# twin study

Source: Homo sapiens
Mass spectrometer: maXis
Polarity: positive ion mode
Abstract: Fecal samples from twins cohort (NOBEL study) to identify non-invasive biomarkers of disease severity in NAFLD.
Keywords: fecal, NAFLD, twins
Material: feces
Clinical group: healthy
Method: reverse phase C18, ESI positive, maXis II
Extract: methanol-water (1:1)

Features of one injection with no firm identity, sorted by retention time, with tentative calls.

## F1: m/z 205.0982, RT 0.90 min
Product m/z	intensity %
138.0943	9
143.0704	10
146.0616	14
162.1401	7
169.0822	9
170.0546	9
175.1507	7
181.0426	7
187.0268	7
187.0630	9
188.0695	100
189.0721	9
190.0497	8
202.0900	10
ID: Likely Tryptophan, NC(Cc1c[nH]c2ccccc12)C(=O)O (C11H12N2O2, [M+H]+). This scan alone may not settle the call. Estimated probability 0.83.
Chance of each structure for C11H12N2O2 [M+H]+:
  83% Tryptophan, NC(Cc1c[nH]c2ccccc12)C(=O)O
  17% something else
Peaks:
  m/z 188.0695 C11H10NO2+

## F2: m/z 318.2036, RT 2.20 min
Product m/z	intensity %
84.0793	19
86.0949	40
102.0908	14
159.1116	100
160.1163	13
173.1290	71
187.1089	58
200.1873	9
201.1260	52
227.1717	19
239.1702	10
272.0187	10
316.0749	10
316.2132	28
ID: C14H28N3O5+; most likely C14H27N3O5 as [M+H]+. No structure assigned. This scan alone may not settle the call. Estimated probability 0.82.
Chance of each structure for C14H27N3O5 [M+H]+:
  21% Ser-Ile-Val, CCC(C)C(NC(=O)C(N)CO)C(=O)NC(C(=O)O)C(C)C
  15% Ser-Leu-Val, CC(C)CC(NC(=O)C(N)CO)C(=O)NC(C(=O)O)C(C)C
  3% Leu-Ser-Val, CC(C)CC(N)C(=O)NC(CO)C(=O)NC(C(=O)O)C(C)C
  61% something else
Peaks:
  m/z 201.1260 C12H15N3+•
  m/z 187.1089 C11H13N3+•
  m/z 159.1116 C7H15N2O2+
  m/z 102.0908 C5H12NO+

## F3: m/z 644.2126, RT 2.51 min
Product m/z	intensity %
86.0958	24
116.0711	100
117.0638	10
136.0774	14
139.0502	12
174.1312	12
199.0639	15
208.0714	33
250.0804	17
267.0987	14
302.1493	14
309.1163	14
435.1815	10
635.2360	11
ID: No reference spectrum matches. No confident formula. Small ions: 116.0711 C5H10NO2+, 86.0958 C5H12N+. Possible markers: 86.0958 (leucine or isoleucine immonium).

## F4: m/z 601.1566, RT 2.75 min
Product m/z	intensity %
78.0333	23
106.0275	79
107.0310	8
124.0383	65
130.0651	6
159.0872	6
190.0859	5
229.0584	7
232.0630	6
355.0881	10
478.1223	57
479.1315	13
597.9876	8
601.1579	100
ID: [M+H]+ of C30H24N4O10; probably Nicofuranose, O=C(OCC1OC(O)(COC(=O)c2cccnc2)C(OC(=O)c2cccnc2)C1OC(=O)c1cccnc1)c1cccnc1 or a near isomer. Class: Carboxylic acids and derivatives. Estimated probability 0.72.
Chance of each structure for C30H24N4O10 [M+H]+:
  36% Nicofuranose, O=C(OCC1OC(O)(COC(=O)c2cccnc2)C(OC(=O)c2cccnc2)C1OC(=O)c1cccnc1)c1cccnc1
  8% O=C(OC1C(O)C(O)C(OC(=O)c2cccnc2)C(OC(=O)c2cccnc2)C1OC(=O)c1cccnc1)c1cccnc1
  3% O=C(OCC1OC(OC(=O)c2cccnc2)C(OC(=O)c2cccnc2)C(OC(=O)c2cccnc2)C1O)c1cccnc1 (in silico)
  3% O=C(OCC1OC(OC(=O)c2cccnc2)C(O)C(OC(=O)c2cccnc2)C1OC(=O)c1cccnc1)c1cccnc1 (in silico)
  50% something else
Peaks:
  m/z 601.1579 precursor
  m/z 478.1223 C24H20N3O8+
  m/z 355.0881 C13H15N4O8+
  m/z 229.0584 C12H9N2O3+
  m/z 190.0859 C11H12NO2+
  m/z 159.0872 C5H11N4O2+
  m/z 130.0651 C9H8N+
  m/z 124.0383 C6H6NO2+
  m/z 106.0275 C6H4NO+
  m/z 78.0333 C5H4N+

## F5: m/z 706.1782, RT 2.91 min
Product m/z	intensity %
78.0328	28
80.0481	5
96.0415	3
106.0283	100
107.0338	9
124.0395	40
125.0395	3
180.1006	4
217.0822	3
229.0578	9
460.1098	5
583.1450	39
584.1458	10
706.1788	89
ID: Best ion formula, uncertain: C36H28N5O11+. Estimated probability 0.61.
Chance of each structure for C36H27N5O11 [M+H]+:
  9% O=C(OCC1OC(OC(=O)c2cccnc2)C(OC(=O)c2cccnc2)C(OC(=O)c2cccnc2)C1OC(=O)c1cccnc1)c1cccnc1 (in silico)
  8% O=C(OC1C(O)C(OC(=O)c2cccnc2)C(OC(=O)c2cccnc2)C(OC(=O)c2cccnc2)C1OC(=O)c1cccnc1)c1cccnc1
  6% O=CC(OC(=O)c1cccnc1)C(OC(=O)c1cccnc1)C(OC(=O)c1cccnc1)C(COC(=O)c1cccnc1)OC(=O)c1cccnc1
  77% something else
Peaks:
  m/z 706.1788 precursor
  m/z 180.1006 C10H14NO2+
  m/z 124.0395 C6H6NO2+
  m/z 106.0283 C6H4NO+
  m/z 80.0481 C5H6N+
  m/z 78.0328 C5H4N+

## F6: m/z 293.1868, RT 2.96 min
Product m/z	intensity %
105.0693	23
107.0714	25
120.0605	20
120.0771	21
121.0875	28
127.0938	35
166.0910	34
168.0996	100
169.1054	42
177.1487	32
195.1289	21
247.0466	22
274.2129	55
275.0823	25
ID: The ion is C16H25N2O3+. This scan alone may not settle the call.

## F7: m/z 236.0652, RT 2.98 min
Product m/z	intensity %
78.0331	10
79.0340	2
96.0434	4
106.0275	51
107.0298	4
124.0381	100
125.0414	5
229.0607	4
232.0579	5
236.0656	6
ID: C10H10N3O4+; most likely C10H9N3O4 as [M+H]+. No structure assigned. Estimated probability 0.83.
Peaks:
  m/z 236.0656 precursor
  m/z 124.0381 C6H6NO2+
  m/z 106.0275 C6H4NO+
  m/z 96.0434 C5H6NO+
  m/z 78.0331 C5H4N+

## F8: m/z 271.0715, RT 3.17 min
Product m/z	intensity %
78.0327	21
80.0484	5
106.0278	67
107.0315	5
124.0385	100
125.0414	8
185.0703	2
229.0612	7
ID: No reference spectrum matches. Formula candidates: C14H11N2O4+, score 0.84. If right, neutral C14H10N2O4, [M+H]+. If C14H11N2O4+: assigned ions: 229.0612 C12H9N2O3+, 124.0385 C6H6NO2+, 106.0278 C6H4NO+, 80.0484 C5H6N+, 78.0327 C5H4N+.

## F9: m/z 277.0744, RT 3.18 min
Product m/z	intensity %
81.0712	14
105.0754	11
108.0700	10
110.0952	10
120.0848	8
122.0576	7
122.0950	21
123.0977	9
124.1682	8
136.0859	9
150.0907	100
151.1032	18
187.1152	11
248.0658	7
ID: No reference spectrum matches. Formula candidates: C12H13N4O2S+, score 0.24. Small ions: 136.0859 C7H10N3+.

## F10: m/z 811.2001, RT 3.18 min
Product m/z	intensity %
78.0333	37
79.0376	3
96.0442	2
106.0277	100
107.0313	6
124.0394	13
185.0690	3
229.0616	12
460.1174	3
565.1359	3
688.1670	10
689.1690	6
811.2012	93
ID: Likely inositol hexanicotinate, O=C(OC1C(OC(=O)c2cccnc2)C(OC(=O)c2cccnc2)C(OC(=O)c2cccnc2)C(OC(=O)c2cccnc2)C1OC(=O)c1cccnc1)c1cccnc1 (C42H30N6O12, [M+H]+). Class: Carboxylic acids and derivatives. Estimated probability 0.81.
Chance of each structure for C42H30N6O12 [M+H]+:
  81% inositol hexanicotinate, O=C(OC1C(OC(=O)c2cccnc2)C(OC(=O)c2cccnc2)C(OC(=O)c2cccnc2)C(OC(=O)c2cccnc2)C1OC(=O)c1cccnc1)c1cccnc1
  19% something else
Peaks:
  m/z 811.2012 precursor
  m/z 124.0394 C6H6NO2+ from *OC(=O)c1cccnc1
  m/z 106.0277 C6H4NO+ from *C(=O)c1cccnc1
  m/z 78.0333 C5H4N+ from *c1cccnc1

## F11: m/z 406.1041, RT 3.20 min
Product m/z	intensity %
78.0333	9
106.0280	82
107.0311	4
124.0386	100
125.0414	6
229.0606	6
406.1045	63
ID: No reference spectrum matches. Formula candidates: C16H19F3N3O4S+, score 0.87. If right, neutral C16H18F3N3O4S, [M+H]+. If C16H19F3N3O4S+: fragments: 124.0386 C6H6NO2+, 106.0280 C6H4NO+, 78.0333 C5H4N+.

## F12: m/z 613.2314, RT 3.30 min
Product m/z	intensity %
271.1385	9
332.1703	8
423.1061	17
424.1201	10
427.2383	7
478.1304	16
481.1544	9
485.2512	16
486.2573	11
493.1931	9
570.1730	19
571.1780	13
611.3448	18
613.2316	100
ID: Best ion formula, uncertain: C33H35FN2NaO7+. Another ion of the same compound would help confirm this. Estimated probability 0.73.
Peaks:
  m/z 613.2316 precursor
  m/z 570.1730 C30H28FN2NaO7+•
  m/z 486.2573 C32H35FO3+•
  m/z 485.2512 C31H35NO4+•
  m/z 478.1304 C26H21FNO7+
  m/z 424.1201 C23H19FNO6+
  m/z 332.1703 C15H26NO7+

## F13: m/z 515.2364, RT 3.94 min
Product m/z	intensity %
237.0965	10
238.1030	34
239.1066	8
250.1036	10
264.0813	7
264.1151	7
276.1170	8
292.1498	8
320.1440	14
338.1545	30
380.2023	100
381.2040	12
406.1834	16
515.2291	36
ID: C31H32FN2O4+; most likely C31H31FN2O4 as [M+H]+. No structure assigned. Estimated probability 0.80.
Chance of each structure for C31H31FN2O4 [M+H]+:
  16% CC(C)c1c(C(=O)Nc2ccc(O)cc2)c(-c2ccccc2)c(-c2ccc(F)cc2)n1CCCCC(=O)O (in silico)
  84% something else
Peaks:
  m/z 515.2291 precursor
  m/z 406.1834 C28H23FN2+•
  m/z 380.2023 C24H27FNO2+
  m/z 292.1498 C20H19FN+
  m/z 276.1170 C19H15FN+
  m/z 238.1030 C16H13FN+

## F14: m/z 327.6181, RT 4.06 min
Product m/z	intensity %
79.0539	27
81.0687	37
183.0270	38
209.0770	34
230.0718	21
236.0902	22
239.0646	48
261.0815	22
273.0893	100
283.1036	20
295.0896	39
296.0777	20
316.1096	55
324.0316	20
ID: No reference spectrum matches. No confident formula. Small ions: 79.0539 C6H7+.

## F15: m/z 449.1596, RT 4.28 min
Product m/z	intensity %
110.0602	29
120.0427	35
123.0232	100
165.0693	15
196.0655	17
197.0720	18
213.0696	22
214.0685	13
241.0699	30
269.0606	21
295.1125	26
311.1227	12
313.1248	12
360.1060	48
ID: Best ion formula, uncertain: C26H23FNO5+. What was isolated is the M+1 isotope of that ion. Estimated probability 0.67.
